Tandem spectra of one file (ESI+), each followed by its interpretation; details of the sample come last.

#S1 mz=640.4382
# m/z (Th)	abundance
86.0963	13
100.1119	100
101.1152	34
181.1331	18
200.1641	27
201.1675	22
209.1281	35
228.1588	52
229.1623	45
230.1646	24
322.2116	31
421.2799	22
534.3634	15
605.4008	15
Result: Mass differences fit H2O + NH3 to 605.4008. Small ions: 100.1119 C6H14N+, 86.0963 C5H12N+. Retention time: 315 s.

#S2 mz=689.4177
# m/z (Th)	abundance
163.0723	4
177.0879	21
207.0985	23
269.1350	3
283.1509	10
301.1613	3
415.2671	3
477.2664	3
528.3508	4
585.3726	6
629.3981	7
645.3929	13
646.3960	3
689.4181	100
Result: Mass differences fit C2H4O2 to 629.3981. Retention time: 325 s.

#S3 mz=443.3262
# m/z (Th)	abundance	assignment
81.0698	2	C6H9+
95.0854	1	C7H11+
124.0755	1	C7H10NO+
139.1115	2	C9H15O+
189.1020	11	C11H13N2O+
190.1089	3	C11H14N2O+•
261.1955	3	C16H25N2O+
265.1579	1
267.1738	2	C19H23O+
283.1692	2	C19H23O2+
397.1305	2
407.2550	1
425.2652	3
443.3262	100	C27H43N2O3+ (precursor)
Result: Tentative composition C27H43N2O3+. Retention time: 308 s.

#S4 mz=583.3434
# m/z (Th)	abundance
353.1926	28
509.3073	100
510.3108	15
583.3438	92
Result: Not annotated. Retention time: 317 s.

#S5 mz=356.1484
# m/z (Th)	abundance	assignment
81.0698	1	C6H9+
84.0807	2	C5H10N+
95.0853	1	C7H11+
119.0854	2	C9H11+
147.0801	3	C10H11O+
189.0907	1	C12H13O2+
233.0804	2	C13H13O4+
243.0647	9	C14H11O4+
243.1248	3	C15H17NO2+•
245.0806	2	C14H13O4+
293.2104	2
328.1536	12	C19H22NO4+ (loss of CO)
329.1569	1
356.1483	100	C20H22NO5+ (precursor)
Result: Tentative composition C20H22NO5+. Retention time: 321 s.

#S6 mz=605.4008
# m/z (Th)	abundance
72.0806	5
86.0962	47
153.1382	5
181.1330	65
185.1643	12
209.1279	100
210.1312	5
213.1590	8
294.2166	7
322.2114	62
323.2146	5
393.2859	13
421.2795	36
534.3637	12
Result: Small ions: 86.0962 C5H12N+. Retention time: 313 s.

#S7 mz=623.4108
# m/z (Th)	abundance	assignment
86.0962	53	C5H12N+
181.1331	44	C10H17N2O+
185.1644	20	C10H21N2O+
209.1279	100	C11H17N2O2+
213.1591	24	C11H21N2O2+
252.1701	27	C13H22N3O2+
280.1649	53	C14H22N3O3+
322.2115	62	C17H28N3O3+
348.2272	18	C19H30N3O3+
421.2799	39	C22H37N4O4+
492.3159	22	C25H42N5O5+
534.3636	21	C28H48N5O5+ (loss of C3H7NO2)
577.4056	19	C30H53N6O5+ (loss of CH2O2)
605.4005	81	C31H53N6O6+ (loss of H2O)
Result: Ion C31H55N6O7+, likely [M+H]+ of C31H54N6O7; structure open. Retention time: 307 s.

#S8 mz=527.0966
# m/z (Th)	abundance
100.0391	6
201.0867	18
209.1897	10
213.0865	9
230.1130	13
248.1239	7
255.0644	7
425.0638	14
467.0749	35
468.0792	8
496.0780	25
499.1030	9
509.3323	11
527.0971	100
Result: Mass differences fit CO to 499.1030, C2H4O2 to 467.0749. Small ions: 100.0391 C4H6NO2+. Retention time: 316 s.

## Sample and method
Sample origin: Alternaria
Mass spectrometer: Q Exactive
Study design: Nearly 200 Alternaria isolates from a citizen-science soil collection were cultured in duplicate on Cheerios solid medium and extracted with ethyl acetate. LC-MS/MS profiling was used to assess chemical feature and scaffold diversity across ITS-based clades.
Material: fungal culture extract
Method: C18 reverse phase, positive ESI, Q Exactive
Time: 3 weeks
Extract: ethyl acetate
Title: Chemical and Genetic Fungal Diversity
Accession: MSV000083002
